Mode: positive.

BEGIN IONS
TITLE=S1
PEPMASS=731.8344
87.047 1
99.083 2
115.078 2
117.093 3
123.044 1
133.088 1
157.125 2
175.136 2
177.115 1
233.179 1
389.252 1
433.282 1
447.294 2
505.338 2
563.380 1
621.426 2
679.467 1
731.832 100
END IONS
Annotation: Fragments with one fitting formula: 99.083 C6H11O+. Elutes at 9.9 min.

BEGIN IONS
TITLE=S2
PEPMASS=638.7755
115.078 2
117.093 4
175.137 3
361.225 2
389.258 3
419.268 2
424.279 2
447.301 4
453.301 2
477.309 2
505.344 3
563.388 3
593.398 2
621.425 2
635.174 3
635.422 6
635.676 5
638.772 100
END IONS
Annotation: Fragments with one fitting formula: 115.078 C6H11O2+. Elutes at 9.9 min.

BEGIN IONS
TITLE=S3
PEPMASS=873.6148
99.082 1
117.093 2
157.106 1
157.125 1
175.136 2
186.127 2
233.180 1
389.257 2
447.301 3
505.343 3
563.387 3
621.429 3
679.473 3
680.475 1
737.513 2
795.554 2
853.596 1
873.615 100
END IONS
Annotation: Fragments with one fitting formula: 157.125 C9H17O2+. Elutes at 9.9 min.

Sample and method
Organism or sample type: Mus musculus
Acquired on: maXis
Preparation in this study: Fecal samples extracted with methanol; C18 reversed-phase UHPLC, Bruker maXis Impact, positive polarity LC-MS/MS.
Extract: methanol
Method: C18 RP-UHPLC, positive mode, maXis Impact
Material: feces
Data set: SEED Mouse Fecal
